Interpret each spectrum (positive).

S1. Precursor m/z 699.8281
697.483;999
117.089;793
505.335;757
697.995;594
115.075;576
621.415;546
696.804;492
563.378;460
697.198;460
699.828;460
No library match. Formula: undetermined. Low-mass fragments fit 115.075 C6H11O2+. tR 9.7 min.

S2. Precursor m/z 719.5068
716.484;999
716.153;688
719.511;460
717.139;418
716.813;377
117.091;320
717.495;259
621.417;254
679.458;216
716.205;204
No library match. Formula: undetermined. Low-mass fragments fit 117.091 C6H13O2+. tR 9.8 min.

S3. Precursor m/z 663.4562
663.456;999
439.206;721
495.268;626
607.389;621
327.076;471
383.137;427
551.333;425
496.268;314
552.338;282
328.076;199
Composition C42H64O4P+; not identified further. A better scan would help confirm this. tR 10.0 min.

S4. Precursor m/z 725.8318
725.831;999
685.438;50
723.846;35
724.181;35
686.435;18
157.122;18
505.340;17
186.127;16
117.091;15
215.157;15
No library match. Formula: undetermined. Low-mass fragments fit 157.122 C9H17O2+, 117.091 C6H13O2+. tR 10.2 min.

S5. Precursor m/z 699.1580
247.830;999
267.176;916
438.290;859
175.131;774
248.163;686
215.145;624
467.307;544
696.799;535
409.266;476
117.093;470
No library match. Formula: undetermined. tR 10.0 min.

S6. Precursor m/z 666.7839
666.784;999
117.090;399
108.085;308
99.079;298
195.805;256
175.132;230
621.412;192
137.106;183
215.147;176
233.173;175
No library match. Formula: undetermined. tR 9.5 min.

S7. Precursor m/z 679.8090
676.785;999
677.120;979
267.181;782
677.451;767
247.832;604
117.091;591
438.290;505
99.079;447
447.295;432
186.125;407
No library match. Formula: undetermined. Low-mass fragments fit 117.091 C6H13O2+. tR 9.7 min.

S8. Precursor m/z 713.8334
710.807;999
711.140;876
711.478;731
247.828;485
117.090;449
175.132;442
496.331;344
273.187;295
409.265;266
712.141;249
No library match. Formula: undetermined. tR 9.8 min.

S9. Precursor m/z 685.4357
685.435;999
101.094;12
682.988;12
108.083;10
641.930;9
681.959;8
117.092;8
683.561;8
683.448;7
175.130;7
Composition C42H63NaO4P+; not identified further. This ion alone may not settle the call. tR 10.0 min.

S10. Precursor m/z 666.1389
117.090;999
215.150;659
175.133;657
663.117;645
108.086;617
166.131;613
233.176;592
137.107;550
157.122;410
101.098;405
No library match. Formula: undetermined. Low-mass fragments fit 137.107 C8H13N2+. tR 9.5 min.

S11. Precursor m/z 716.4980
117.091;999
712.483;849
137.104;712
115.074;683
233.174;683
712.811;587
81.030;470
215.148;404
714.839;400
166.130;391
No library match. Formula: undetermined. Low-mass fragments fit 117.091 C6H13O2+. tR 9.5 min.

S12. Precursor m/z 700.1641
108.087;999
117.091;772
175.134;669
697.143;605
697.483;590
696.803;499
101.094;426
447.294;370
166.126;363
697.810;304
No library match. Formula: undetermined. Low-mass fragments fit 117.091 C6H13O2+. tR 9.6 min.

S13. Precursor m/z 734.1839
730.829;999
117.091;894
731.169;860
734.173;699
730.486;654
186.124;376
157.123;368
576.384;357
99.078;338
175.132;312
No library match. Formula: undetermined. tR 9.8 min.

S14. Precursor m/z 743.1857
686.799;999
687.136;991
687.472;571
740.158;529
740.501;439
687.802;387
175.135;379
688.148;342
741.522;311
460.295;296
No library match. Formula: undetermined. tR 9.7 min.

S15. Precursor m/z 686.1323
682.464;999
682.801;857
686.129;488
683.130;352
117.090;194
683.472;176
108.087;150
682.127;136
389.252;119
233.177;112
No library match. Formula: undetermined. tR 9.7 min.

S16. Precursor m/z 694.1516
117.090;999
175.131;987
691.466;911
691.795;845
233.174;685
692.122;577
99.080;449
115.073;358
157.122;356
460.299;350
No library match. Formula: undetermined. Low-mass fragments fit 157.122 C9H17O2+, 99.080 C6H11O+. tR 9.6 min.

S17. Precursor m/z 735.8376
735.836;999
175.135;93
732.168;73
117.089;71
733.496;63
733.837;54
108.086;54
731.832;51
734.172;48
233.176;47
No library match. Formula: undetermined. tR 9.7 min.

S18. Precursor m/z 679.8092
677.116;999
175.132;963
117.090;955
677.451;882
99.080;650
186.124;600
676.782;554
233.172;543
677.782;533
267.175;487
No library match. Formula: undetermined. Low-mass fragments fit 99.080 C6H11O+. tR 9.7 min.

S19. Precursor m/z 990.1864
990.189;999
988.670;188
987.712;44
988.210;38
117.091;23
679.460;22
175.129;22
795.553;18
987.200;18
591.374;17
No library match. Formula: undetermined. Low-mass fragments fit 117.091 C6H13O2+. tR 9.5 min.

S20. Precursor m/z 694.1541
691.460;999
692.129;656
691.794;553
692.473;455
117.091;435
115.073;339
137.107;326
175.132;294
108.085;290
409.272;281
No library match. Formula: undetermined. Low-mass fragments fit 137.107 C8H13N2+, 117.091 C6H13O2+. tR 9.6 min.

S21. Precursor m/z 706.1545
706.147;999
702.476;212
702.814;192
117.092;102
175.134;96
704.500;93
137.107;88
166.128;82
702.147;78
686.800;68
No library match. Formula: undetermined. Low-mass fragments fit 137.107 C8H13N2+. tR 9.9 min.

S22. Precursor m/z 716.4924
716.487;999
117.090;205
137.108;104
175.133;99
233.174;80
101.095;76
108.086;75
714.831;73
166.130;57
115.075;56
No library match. Formula: undetermined. Low-mass fragments fit 115.075 C6H11O2+. tR 9.5 min.

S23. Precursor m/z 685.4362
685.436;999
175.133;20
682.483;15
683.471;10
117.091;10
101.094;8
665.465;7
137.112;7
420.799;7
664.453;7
Composition C42H63NaO4P+; not identified further. This ion alone may not settle the call. tR 10.1 min.

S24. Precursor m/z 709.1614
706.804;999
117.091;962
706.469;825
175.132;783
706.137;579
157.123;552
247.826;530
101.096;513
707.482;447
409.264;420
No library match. Formula: undetermined. Low-mass fragments fit 157.123 C9H17O2+, 101.096 C6H13O+. tR 9.6 min.

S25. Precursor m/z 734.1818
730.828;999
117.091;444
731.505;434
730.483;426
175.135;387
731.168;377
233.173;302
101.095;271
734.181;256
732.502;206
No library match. Formula: undetermined. Low-mass fragments fit 117.091 C6H13O2+. tR 9.8 min.

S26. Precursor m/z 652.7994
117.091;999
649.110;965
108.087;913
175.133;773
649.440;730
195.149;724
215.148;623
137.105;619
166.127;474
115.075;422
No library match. Formula: undetermined. Low-mass fragments fit 117.091 C6H13O2+, 115.075 C6H11O2+. tR 9.5 min.

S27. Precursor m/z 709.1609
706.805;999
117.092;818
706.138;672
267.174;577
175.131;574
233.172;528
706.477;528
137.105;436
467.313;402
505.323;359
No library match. Formula: undetermined. tR 9.6 min.

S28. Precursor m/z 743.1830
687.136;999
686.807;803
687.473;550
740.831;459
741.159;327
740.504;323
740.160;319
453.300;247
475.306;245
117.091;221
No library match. Formula: undetermined. Low-mass fragments fit 117.091 C6H13O2+. tR 9.7 min.

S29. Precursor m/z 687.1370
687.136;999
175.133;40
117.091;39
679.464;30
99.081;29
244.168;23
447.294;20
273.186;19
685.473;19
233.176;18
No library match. Formula: undetermined. Low-mass fragments fit 117.091 C6H13O2+. tR 9.8 min.

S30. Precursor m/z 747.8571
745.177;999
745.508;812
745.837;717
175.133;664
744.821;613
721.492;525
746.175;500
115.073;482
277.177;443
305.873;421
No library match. Formula: undetermined. tR 10.0 min.

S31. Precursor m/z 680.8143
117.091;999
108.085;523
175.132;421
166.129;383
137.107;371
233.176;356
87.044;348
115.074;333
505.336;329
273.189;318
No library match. Formula: undetermined. Low-mass fragments fit 137.107 C8H13N2+, 117.091 C6H13O2+, 87.044 C4H7O2+. tR 9.5 min.

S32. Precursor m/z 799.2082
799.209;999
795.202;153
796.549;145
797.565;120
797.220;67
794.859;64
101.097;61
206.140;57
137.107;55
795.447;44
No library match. Formula: undetermined. Low-mass fragments fit 137.107 C8H13N2+. tR 9.8 min.

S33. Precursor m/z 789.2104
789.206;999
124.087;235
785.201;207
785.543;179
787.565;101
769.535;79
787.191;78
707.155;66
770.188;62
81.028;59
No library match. Formula: undetermined. Low-mass fragments fit 124.087 C6H10N3+. tR 10.1 min.

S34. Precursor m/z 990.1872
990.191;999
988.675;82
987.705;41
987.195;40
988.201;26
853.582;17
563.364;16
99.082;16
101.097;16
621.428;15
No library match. Formula: undetermined. Low-mass fragments fit 101.097 C6H13O+. tR 9.6 min.
